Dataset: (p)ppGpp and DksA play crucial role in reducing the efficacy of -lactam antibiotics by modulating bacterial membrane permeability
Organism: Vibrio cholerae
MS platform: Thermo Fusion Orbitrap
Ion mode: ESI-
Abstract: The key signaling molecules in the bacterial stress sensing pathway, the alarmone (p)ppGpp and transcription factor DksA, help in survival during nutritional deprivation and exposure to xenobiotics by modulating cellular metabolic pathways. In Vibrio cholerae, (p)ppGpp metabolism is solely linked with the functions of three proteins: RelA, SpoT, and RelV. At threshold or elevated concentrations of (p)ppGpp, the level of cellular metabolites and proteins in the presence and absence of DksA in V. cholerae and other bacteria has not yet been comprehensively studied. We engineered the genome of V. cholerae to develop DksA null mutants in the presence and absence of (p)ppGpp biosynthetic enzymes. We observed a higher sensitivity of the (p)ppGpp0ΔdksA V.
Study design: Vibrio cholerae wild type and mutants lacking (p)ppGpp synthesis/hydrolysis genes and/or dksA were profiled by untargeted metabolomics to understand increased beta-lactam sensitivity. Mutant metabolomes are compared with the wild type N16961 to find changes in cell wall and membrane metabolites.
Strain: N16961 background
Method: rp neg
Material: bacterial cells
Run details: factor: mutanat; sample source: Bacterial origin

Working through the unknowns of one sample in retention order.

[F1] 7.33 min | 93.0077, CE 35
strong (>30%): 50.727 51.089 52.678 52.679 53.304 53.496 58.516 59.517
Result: Reads as inorganic or metal-containing ion. This scan alone may not settle the call.

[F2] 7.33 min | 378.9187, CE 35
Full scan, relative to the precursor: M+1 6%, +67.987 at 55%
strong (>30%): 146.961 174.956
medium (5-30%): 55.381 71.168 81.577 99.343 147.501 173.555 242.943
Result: Reads as inorganic or metal-containing ion.

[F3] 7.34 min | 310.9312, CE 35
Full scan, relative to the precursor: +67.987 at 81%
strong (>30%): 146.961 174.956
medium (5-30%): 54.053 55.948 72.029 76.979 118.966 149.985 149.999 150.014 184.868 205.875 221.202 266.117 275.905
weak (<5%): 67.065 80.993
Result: Reads as inorganic or metal-containing ion.

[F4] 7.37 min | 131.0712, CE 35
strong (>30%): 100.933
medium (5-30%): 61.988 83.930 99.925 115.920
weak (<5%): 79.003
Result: Reads as inorganic or metal-containing ion. The spectrum may be mixed.

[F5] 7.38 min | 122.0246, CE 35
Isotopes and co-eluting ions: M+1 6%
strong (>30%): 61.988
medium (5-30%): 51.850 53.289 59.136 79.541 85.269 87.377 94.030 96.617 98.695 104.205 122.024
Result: Tentative composition C6H4NO2-. Much of the strong signal is not assigned to this ion.

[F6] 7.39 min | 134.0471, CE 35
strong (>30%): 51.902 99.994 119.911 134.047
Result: Tentative composition C5H4N5-. This scan alone may not settle the call. Much of the strong signal is not assigned to this ion.

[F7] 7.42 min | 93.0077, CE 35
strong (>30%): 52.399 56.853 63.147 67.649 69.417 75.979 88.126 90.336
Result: Reads as inorganic or metal-containing ion. This scan alone may not settle the call.

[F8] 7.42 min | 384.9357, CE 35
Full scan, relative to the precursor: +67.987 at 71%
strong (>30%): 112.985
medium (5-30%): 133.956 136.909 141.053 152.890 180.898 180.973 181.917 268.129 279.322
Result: Probably not a sample metabolite as such: salt cluster ion, C6O6F9Na2-.

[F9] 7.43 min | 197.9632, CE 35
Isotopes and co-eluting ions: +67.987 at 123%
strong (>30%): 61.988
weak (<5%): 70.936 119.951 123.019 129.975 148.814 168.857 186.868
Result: Candidate ion formulas, none certain: C4H5ClNO4S- (score 0.35, explains 46%). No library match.

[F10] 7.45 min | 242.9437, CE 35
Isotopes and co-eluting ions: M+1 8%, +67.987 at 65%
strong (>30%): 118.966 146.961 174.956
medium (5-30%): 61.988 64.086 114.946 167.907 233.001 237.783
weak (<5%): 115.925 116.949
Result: Reads as inorganic or metal-containing ion.

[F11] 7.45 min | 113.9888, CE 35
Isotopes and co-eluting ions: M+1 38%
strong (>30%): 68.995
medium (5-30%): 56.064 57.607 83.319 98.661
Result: [M-H]- of C2HF3O2, probably Trifluoroacetic acid, O=C(O)C(F)(F)F. What was isolated is the M+1 isotope of that ion.

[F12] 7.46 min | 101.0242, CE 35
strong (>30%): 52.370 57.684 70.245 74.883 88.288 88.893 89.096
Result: Ion formula C4H5O3-; adduct and structure open. This scan alone may not settle the call. Much of the strong signal is not assigned to this ion. The spectrum may be mixed.

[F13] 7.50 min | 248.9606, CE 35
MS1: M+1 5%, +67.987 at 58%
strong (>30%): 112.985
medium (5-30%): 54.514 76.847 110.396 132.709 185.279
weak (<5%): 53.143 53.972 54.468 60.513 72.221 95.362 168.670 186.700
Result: Reads as inorganic or metal-containing ion. This scan alone may not settle the call.

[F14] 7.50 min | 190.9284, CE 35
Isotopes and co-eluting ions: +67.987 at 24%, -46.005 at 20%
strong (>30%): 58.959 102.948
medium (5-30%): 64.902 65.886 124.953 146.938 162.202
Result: Reads as inorganic or metal-containing ion.

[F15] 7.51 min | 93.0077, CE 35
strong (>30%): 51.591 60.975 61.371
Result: Reads as inorganic or metal-containing ion. This scan alone may not settle the call.
